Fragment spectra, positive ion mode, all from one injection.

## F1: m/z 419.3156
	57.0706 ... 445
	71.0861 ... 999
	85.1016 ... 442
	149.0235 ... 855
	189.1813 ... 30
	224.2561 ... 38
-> Ion C26H43O4+, likely [M+H]+ of C26H42O4; structure open. Class: Benzene and substituted derivatives. (p = 0.98). Retention 0.3 min.
Possible structures for C26H42O4 [M+H]+ (probability): Diisononyl phthalate, CC(C)CCCCCCOC(=O)c1ccccc1C(=O)OCCCCCCC(C)C (0.30); Bis(3,5,5-trimethylhexyl) phthalate, CC(CCOC(=O)c1ccccc1C(=O)OCCC(C)CC(C)(C)C)CC(C)(C)C (0.05); bis(2,4-dimethylheptyl) benzene-1,2-dicarboxylate, CCCC(C)CC(C)COC(=O)c1ccccc1C(=O)OCC(C)CC(C)CCC (0.03); not listed (0.62)
Peak assignments: 57.0706: C4H9+; 71.0861: C5H11+; 85.1016: C6H13+; 149.0235: C8H5O3+

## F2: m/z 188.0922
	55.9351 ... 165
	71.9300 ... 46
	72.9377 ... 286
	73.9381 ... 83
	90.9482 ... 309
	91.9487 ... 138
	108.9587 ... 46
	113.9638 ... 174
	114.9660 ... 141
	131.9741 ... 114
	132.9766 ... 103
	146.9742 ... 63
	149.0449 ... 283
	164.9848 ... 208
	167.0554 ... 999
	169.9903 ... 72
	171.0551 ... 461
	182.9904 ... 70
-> Likely magnesium adduct ion: MgC7H17N2Cl+. (p = 0.93). Retention 0.3 min.

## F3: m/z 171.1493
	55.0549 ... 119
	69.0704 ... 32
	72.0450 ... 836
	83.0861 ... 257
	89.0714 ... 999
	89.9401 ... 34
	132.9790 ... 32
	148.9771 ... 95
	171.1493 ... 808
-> Ion C9H19N2O+, likely [M+H]+ of C9H18N2O; structure open. (p = 0.89). Retention 0.3 min.
Possible structures for C9H18N2O [M+H]+ (probability): 3-Cyclohexyl-1,1-dimethylurea, CN(C)C(=O)NC1CCCCC1 (0.14); not listed (0.86)
Peak assignments: 55.0549: C4H7+; 72.0450: C3H6NO+ (loss of C6H13N); 83.0861: C6H11+ (loss of C3H8N2O); 89.0714: C3H9N2O+ (loss of C6H10); 171.1493: C9H19N2O+ precursor

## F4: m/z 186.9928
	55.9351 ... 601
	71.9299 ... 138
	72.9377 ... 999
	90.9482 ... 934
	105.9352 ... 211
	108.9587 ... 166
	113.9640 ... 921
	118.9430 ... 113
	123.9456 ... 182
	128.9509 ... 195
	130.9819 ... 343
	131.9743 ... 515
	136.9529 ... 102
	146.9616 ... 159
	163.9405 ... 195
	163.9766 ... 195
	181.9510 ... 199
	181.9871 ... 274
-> Reads as inorganic or metal-containing ion. (p = 0.80). Retention 0.3 min.

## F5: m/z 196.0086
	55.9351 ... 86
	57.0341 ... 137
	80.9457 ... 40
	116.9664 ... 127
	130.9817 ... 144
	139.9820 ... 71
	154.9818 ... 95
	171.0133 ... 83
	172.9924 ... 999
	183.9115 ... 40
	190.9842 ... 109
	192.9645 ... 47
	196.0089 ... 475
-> Reads as inorganic or metal-containing ion. (p = 0.80). Retention 0.4 min.

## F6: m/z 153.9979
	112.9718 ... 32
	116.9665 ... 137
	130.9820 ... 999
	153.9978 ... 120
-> Reads as inorganic or metal-containing ion. (p = 0.80). Retention 0.4 min.

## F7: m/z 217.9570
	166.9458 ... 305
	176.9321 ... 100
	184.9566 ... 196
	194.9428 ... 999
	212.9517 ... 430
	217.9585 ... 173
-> Reads as inorganic or metal-containing ion. (p = 0.80). Retention 0.4 min.

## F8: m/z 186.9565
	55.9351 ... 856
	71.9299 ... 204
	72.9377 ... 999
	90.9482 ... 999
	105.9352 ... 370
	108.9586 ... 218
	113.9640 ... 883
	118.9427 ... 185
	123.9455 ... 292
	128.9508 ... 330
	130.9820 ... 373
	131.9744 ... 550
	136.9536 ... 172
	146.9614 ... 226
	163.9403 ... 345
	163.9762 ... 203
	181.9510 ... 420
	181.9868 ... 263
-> Reads as inorganic or metal-containing ion. (p = 0.80). Retention 0.4 min.

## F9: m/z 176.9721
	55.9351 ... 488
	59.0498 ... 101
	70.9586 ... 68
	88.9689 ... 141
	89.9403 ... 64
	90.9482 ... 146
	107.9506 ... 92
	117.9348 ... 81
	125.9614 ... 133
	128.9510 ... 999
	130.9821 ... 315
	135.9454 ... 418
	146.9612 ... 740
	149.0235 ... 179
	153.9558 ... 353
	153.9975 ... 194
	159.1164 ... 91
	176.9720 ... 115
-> Reads as inorganic or metal-containing ion. (p = 0.80). Retention 0.5 min.

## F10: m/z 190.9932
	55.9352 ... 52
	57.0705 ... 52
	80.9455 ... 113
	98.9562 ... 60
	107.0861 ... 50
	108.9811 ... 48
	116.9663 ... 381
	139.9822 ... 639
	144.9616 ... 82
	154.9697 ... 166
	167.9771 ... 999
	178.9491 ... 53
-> Reads as inorganic or metal-containing ion. (p = 0.80). Retention 0.5 min.

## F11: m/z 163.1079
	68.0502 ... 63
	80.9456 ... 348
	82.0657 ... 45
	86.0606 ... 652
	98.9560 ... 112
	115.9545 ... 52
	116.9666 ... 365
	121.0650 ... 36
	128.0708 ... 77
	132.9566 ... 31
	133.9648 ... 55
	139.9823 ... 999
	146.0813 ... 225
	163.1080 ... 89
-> Ion C6H15N2O3+, likely [M+H]+ of C6H14N2O3; structure open. Much of the strong signal is not assigned to this ion. Retention 0.6 min.

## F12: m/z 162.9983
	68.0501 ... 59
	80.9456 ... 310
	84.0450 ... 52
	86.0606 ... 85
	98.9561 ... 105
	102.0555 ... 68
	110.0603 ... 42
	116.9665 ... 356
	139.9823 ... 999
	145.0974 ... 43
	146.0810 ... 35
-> Reads as inorganic or metal-containing ion. (p = 0.80). Retention 0.6 min.

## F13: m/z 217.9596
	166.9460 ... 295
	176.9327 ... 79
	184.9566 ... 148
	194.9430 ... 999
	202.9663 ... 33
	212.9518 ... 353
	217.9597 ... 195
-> Reads as inorganic or metal-containing ion. (p = 0.80). Retention 0.6 min.

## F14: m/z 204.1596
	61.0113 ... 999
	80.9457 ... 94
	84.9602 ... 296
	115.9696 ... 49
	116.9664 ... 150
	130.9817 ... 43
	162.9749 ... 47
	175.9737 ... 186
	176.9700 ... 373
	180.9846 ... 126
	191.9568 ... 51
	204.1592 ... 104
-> Composition C10H22NO3+; not identified further. This scan alone may not settle the call. Much of the strong signal is not assigned to this ion. Retention 0.6 min.

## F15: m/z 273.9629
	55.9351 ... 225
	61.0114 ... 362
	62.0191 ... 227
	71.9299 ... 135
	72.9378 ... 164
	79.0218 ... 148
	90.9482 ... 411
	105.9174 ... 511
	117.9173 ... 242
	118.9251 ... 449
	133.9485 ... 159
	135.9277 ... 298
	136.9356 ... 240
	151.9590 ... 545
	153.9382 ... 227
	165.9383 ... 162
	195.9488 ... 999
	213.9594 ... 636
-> Reads as inorganic or metal-containing ion. (p = 0.80). Retention 0.7 min.

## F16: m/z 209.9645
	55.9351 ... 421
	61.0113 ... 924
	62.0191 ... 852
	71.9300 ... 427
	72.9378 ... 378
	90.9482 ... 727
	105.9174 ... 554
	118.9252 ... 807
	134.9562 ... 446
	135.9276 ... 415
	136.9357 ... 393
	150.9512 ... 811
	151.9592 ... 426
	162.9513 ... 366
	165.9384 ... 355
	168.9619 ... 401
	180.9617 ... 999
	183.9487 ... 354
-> Reads as inorganic or metal-containing ion. (p = 0.80). Retention 0.7 min.

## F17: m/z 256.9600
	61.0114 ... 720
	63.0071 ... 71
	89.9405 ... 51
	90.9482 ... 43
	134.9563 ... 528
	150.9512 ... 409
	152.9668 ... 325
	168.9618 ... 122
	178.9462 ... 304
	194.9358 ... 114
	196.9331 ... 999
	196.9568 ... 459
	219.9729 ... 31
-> Reads as inorganic or metal-containing ion. (p = 0.80). Retention 0.7 min.

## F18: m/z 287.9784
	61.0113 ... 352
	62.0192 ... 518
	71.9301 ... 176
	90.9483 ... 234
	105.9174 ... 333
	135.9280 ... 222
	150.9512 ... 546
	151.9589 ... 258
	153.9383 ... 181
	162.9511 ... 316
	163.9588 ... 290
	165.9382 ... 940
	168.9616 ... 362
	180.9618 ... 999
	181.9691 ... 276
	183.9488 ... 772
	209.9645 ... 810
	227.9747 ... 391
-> Reads as inorganic or metal-containing ion. (p = 0.80). Retention 0.7 min.

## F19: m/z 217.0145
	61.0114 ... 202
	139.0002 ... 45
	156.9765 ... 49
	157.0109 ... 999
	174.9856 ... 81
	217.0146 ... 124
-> Best ion formula, uncertain: C6H10NaO5S+. This spectrum alone may not be enough to confirm it. (p = 0.67). Retention 0.7 min.
Peak assignments: 61.0114: C2H5S+; 139.0002: C4H4NaO4+ (loss of C2H6OS); 157.0109: C4H6NaO5+ (loss of C2H4S); 217.0146: C6H10NaO5S+ precursor

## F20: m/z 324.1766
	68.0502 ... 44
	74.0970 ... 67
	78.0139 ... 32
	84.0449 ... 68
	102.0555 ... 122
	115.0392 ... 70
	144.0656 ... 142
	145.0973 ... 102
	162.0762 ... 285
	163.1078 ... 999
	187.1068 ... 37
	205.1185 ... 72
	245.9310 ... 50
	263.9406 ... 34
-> Ion C12H26N3O7+, likely [M+H]+ of C12H25N3O7; structure open. Class: Organooxygen compounds. (p = 0.99). Retention 0.7 min.
Possible structures for C12H25N3O7 [M+H]+ (probability): 4-O-(6-Amino-6-deoxy-glucopyranosyl)-2-deoxy-streptamine, NCC1OC(OC2C(N)CC(N)C(O)C2O)C(O)C(O)C1O (0.27); Paromamine, NC1CC(N)C(OC2OC(CO)C(O)C(O)C2N)C(O)C1O (0.21); Tobramycin, fragment AB or degraded, NC1CC(N)C(OC2OC(CO)C(O)C(N)C2O)C(O)C1O (0.10); not listed (0.42)
Peak assignments: 68.0502: C4H6N+; 74.0970: C4H12N+; 84.0449: C4H6NO+; 102.0555: C4H8NO2+; 115.0392: C5H7O3+; 144.0656: C6H10NO3+; 145.0973: C6H13N2O2+; 162.0762: C6H12NO4+; 163.1078: C6H15N2O3+; 205.1185: C8H17N2O4+

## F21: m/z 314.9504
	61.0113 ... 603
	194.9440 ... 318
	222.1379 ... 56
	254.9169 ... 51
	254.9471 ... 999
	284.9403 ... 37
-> Reads as inorganic or metal-containing ion. (p = 0.80). Retention 0.7 min.

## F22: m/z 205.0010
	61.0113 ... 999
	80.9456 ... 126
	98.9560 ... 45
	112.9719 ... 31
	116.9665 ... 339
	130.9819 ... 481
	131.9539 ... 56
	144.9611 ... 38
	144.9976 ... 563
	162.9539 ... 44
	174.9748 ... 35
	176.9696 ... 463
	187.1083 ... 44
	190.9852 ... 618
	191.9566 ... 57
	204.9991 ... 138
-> Reads as inorganic or metal-containing ion. (p = 0.80). Retention 0.7 min.

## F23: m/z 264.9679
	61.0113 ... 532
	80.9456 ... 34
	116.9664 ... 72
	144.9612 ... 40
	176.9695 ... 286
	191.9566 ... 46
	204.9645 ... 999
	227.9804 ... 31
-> Reads as inorganic or metal-containing ion. (p = 0.80). Retention 0.8 min.

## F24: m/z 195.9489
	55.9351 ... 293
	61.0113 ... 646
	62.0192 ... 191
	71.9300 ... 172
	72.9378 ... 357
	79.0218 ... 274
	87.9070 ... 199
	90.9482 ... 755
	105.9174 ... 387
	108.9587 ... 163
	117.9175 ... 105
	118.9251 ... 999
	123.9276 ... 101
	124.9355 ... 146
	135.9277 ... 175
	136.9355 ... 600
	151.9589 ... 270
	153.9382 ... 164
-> Reads as inorganic or metal-containing ion. (p = 0.80). Retention 0.8 min.

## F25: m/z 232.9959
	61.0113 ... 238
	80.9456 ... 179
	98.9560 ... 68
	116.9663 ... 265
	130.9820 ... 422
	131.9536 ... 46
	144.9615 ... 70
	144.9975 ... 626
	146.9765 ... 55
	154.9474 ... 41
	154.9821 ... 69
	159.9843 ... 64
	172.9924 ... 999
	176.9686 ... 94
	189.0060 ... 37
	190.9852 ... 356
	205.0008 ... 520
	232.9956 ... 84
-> Reads as inorganic or metal-containing ion. This scan alone may not settle the call. (p = 0.78). Retention 0.8 min.

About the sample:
Instrument: Q Exactive HF
Study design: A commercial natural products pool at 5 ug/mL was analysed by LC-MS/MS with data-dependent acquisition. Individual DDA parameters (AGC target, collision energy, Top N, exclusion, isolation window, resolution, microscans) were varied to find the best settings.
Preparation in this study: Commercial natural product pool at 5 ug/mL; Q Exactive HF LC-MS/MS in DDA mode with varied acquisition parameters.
Dose: 5 ug/mL
Material: commercial natural products pool
Method: DDA, microscans 3
Title: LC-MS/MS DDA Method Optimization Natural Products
